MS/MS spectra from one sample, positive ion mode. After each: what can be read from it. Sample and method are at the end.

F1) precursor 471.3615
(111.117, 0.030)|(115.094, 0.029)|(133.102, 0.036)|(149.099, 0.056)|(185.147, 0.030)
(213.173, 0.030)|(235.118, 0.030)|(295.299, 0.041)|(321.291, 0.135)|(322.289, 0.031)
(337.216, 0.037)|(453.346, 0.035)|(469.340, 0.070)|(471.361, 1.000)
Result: Fragments with one fitting formula: 133.102 C10H13+, 111.117 C8H15+. No confident formula. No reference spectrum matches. tR 653 s.

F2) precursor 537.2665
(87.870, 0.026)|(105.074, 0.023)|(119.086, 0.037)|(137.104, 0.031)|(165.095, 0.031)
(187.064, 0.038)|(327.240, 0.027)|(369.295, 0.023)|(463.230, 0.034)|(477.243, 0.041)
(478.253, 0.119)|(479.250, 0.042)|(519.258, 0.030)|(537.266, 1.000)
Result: Losses from the precursor: H2O to 519.258, C2H4O2 to 477.243. Fragments with one fitting formula: 119.086 C9H11+. No confident formula. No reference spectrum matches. tR 635 s.

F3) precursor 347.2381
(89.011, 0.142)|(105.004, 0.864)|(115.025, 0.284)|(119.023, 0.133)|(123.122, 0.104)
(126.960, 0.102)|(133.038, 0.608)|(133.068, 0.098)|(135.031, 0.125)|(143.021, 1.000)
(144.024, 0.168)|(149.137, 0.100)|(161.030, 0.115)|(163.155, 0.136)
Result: Fragments with one fitting formula: 163.155 C6H19N4O+. No confident formula. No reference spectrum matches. tR 687 s.

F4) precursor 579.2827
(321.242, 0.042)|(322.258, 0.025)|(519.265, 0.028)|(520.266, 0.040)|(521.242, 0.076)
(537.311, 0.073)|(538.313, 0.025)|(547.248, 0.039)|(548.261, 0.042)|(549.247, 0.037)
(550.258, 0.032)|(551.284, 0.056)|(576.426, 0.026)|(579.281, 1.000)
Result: Losses from the precursor: CO to 551.284. No confident formula. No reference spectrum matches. tR 660 s.

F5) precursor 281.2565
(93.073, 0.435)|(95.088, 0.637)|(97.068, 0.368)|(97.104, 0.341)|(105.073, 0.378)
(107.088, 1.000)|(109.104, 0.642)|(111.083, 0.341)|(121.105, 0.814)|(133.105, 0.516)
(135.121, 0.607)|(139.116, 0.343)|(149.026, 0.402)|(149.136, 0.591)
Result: Best ion formula, uncertain: C17H33N2O+. Much of the strong signal is not assigned to this ion. tR 642 s.

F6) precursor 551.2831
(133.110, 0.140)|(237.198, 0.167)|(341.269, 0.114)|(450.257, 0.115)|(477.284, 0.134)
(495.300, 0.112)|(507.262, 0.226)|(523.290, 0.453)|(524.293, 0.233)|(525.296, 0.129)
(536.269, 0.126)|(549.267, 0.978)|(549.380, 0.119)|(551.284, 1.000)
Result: Losses from the precursor: CO to 523.290, C2H2O3 to 477.284. No confident formula. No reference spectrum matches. tR 671 s.

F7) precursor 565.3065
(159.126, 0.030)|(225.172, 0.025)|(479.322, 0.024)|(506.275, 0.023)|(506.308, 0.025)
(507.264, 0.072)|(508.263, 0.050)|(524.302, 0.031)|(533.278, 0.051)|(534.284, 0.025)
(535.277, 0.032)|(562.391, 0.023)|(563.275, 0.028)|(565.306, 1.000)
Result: Losses from the precursor: CH4O to 533.278. No confident formula. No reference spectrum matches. tR 709 s.

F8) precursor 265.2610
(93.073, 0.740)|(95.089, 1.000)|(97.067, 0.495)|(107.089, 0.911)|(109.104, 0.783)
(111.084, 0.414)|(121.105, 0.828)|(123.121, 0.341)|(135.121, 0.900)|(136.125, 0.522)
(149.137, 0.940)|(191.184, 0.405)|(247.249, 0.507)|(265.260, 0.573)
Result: Losses from the precursor: H2O to 247.249. No confident formula. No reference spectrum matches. tR 620 s.

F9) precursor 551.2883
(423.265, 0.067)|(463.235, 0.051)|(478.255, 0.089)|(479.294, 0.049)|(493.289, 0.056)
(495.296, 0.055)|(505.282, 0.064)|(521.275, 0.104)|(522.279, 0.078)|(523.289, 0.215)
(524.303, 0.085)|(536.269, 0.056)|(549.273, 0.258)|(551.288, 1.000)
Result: Losses from the precursor: CH2O to 521.275, CH2O2 to 505.282. No confident formula. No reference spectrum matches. tR 695 s.

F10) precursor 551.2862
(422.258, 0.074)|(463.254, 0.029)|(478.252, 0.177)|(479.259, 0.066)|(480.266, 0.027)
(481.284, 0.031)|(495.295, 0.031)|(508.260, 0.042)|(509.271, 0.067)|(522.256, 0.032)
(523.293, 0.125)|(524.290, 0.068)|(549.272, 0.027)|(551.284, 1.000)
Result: Losses from the precursor: CO to 523.293. Ranked ion formulas (unconfirmed): C33H40N2NaO4+ (score 0.46, explains 80%). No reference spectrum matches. tR 683 s.

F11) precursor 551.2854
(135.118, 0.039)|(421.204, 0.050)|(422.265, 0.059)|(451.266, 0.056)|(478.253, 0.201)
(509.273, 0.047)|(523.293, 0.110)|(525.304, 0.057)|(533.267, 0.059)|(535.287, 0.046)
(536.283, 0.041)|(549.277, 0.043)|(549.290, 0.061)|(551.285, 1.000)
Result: Losses from the precursor: CO to 523.293, C2H2O to 509.273. Fragments with one fitting formula: 135.118 C10H15+. No confident formula. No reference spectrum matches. tR 685 s.

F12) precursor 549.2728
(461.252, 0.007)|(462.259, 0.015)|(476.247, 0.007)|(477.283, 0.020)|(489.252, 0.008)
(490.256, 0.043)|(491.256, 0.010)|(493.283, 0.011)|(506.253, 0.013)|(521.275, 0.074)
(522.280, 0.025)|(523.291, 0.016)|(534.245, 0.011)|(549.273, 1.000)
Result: Losses from the precursor: CO to 521.275, C2H4O2 to 489.252. No confident formula. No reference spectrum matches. tR 706 s.

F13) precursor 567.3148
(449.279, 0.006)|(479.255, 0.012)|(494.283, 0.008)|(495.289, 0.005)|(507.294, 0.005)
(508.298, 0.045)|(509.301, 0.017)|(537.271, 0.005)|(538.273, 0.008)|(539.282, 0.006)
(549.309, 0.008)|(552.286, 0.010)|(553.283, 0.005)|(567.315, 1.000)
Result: Losses from the precursor: C2H4 to 539.282, C2H4O2 to 507.294. No confident formula. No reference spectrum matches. tR 631 s.

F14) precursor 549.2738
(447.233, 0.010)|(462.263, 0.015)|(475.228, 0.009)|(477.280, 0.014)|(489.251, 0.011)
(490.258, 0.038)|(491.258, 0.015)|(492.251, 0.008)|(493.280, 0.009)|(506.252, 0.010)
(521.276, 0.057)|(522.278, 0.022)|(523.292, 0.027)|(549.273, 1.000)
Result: Losses from the precursor: CO to 521.276, C2H4O2 to 489.251. No confident formula. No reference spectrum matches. tR 704 s.

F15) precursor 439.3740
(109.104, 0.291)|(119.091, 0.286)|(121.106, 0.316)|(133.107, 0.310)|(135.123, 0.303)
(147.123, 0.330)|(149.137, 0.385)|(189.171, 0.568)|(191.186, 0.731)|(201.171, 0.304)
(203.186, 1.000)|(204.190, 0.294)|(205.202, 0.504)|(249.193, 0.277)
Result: Fragments with one fitting formula: 147.123 C5H15N4O+. No confident formula. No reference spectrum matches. tR 691 s.

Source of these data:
Organisms in the study include: Homo sapiens, Rattus norvegicus
MS platform: maXis
Preparation in this study: Stool extracts, C18 reversed-phase UHPLC, Bruker maXis Impact QTOF, positive polarity LC-MS/MS.
Material: stool
Method: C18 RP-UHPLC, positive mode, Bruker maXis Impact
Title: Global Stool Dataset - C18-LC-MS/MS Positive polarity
